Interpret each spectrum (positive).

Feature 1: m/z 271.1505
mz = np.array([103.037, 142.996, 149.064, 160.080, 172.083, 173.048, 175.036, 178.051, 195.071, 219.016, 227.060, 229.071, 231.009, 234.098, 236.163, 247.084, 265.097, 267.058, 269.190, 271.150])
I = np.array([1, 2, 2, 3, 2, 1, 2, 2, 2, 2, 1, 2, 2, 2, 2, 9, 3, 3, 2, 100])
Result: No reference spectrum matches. Formula: undetermined. Small ions: 142.996 C5H3O5+, 103.037 C4H7O3+. Retention 2.3 min.

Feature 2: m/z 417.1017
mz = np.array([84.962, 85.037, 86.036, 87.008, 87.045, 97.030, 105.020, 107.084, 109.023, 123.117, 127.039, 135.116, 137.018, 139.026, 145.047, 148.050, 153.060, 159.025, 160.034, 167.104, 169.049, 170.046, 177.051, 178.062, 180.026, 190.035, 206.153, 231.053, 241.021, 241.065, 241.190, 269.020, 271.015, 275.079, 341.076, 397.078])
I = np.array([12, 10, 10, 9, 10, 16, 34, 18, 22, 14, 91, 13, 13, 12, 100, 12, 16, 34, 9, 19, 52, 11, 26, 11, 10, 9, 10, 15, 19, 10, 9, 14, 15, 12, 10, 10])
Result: Composition C17H21O12+; not identified further. This scan alone may not settle the call. Retention 2.4 min.

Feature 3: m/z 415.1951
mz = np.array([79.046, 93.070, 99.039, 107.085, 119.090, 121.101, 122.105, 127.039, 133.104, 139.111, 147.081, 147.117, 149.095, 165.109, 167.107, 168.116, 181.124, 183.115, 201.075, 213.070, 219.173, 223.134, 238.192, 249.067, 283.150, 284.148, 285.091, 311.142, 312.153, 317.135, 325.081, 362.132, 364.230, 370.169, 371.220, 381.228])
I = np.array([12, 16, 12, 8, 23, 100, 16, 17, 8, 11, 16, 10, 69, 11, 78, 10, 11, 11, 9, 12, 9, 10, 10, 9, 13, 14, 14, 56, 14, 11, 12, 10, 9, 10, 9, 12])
assignment = ["", "C7H9+", "", "C8H11+", "", "C9H13+", "", "C6H7O3+", "", "C9H15O+", "C10H11O+", "C11H15+", "C10H13O+", "", "C10H15O2+", "", "", "C14H15+", "C9H13O5+", "C17H9+", "C15H23O+", "C13H19O3+", "", "", "", "", "", "", "", "C18H21O5+ loss of C2H10O4", "", "", "", "", "", ""]
Result: Best ion formula, uncertain: C20H31O9+. Estimated probability 0.75. Retention 3.1 min.

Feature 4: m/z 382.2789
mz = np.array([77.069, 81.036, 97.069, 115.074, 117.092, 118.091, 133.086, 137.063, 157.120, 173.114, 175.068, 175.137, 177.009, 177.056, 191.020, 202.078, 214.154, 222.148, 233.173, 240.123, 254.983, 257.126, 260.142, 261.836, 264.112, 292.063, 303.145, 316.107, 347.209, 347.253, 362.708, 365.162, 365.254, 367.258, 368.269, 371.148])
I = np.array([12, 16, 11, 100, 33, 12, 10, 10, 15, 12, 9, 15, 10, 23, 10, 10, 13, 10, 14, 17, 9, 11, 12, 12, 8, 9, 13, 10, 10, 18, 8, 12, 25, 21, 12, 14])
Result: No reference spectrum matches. Tentative formulas, best first: C18H40NO7+ (score 0.53, explains 44%). If right, neutral C18H36O7, [M+NH4]+. If C18H40NO7+: main product ions: 365.254 C18H37O7+, 233.173 C12H25O4+, 157.120 C9H17O2+, 133.086 C6H13O3+, 117.092 C6H13O2+, 115.074 C6H11O2+. Mass differences fit NH3 to 365.254. Retention 3.7 min.

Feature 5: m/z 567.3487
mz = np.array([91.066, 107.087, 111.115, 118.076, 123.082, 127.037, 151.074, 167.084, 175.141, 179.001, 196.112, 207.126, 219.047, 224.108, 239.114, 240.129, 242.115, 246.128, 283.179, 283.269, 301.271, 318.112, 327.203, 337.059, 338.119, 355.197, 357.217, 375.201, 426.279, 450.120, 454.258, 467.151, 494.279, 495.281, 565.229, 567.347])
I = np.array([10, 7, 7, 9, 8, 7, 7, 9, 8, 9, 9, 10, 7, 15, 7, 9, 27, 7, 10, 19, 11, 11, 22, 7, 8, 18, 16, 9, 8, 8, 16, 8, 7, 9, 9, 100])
assignment = ["", "", "", "", "", "", "C9H11O2+", "C13H11+", "", "", "C14H14N+", "", "", "C15H14NO+", "", "C6H18N5O5+", "", "C18H16N+", "C18H23N2O+", "", "", "", "", "", "C16H20NO7+", "C16H27N4O5+", "", "C19H27N4O4+", "", "", "", "", "C25H40N3O7+ loss of C2H7N3", "C24H39N4O7+ loss of C3H8N2", "", "precursor"]
Result: Best ion formula, uncertain: C27H47N6O7+. Estimated probability 0.58. Retention 3.7 min.
Structure candidates for C27H46N6O7 [M+H]+, most likely first: Cyclo(glycylleucylvalylleucylprolylseryl), CC(C)CC1N=C(O)C(C(C)C)N=C(O)C(CC(C)C)N=C(O)CN=C(O)C(CO)N=C(O)C2CCCN2C1=O, p=0.21; other, p=0.79

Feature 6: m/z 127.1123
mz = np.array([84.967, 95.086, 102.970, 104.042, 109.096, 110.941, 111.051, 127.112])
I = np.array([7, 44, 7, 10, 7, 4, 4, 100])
assignment = ["", "C7H11+ loss of CH4O", "", "", "", "", "", "precursor"]
Result: Best ion formula, uncertain: C8H15O+. Estimated probability 0.68. Retention 6.1 min.
Structure candidates for C8H14O [M+H]+, most likely first: 4-methoxy-1,2-dimethylcyclopentene, COC1CC(C)=C(C)C1, p=0.14; other, p=0.86

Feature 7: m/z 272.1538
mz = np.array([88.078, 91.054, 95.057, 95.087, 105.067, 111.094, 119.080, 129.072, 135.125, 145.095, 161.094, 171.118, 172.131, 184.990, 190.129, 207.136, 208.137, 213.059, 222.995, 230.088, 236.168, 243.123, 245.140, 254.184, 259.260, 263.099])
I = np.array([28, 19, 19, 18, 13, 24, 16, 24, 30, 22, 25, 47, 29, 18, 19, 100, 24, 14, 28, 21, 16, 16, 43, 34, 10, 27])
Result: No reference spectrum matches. Formula: undetermined. Mass differences fit CH2O2 + H2O to 208.137. Small ions: 145.095 C6H13N2O2+, 95.087 C7H11+. Retention 7.1 min.

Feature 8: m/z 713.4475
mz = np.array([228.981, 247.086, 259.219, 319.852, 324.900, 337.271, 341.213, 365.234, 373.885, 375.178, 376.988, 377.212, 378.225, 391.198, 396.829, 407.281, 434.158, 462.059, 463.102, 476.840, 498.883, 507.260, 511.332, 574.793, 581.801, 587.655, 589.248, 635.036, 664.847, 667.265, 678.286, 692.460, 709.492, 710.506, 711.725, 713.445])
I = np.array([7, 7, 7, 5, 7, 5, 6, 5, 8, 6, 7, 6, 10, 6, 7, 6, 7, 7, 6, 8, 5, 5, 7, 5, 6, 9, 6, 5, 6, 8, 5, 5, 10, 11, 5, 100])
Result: Best ion formula, uncertain: C36H66NaO12+. Another ion of the same compound would help confirm this. Retention 7.2 min.

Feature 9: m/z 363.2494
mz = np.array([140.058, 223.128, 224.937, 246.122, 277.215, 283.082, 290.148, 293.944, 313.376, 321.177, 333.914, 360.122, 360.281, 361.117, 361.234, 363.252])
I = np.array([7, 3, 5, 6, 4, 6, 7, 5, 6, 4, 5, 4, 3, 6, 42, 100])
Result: Best ion formula, uncertain: C20H36NaO4+. This scan alone may not settle the call. Retention 8.3 min.

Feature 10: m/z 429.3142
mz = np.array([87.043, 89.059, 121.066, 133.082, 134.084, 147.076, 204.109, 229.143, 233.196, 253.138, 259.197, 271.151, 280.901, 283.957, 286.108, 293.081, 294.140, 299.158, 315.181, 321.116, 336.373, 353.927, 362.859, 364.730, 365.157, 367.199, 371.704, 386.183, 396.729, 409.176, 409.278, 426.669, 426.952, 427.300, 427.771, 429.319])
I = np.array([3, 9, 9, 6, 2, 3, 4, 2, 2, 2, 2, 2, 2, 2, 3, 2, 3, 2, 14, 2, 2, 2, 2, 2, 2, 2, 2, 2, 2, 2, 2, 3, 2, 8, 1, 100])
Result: Composition C22H46NaO6+; not identified further. Another ion of the same compound would help confirm this. Retention 8.5 min.

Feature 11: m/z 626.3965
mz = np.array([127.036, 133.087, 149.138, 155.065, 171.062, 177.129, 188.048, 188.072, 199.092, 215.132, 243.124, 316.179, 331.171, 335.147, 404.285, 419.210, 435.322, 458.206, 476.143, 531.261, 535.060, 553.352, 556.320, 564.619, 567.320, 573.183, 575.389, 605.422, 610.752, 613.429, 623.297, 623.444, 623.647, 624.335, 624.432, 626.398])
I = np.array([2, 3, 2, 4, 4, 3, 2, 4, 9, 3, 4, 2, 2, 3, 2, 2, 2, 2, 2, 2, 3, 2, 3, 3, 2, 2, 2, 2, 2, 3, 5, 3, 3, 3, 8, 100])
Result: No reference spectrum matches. Formula: undetermined. Mass differences fit C3H9N to 567.320. Small ions: 149.138 C5H17N4O+. Retention 8.9 min.

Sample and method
Organism or sample type: Citrus sinensis
Mass spectrometer: maXis 4G
Extract: ethanol (100%)
Material: leaf
Study: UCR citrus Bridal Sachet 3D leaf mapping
Keywords: citrus, orange, HLB, greening, leaf
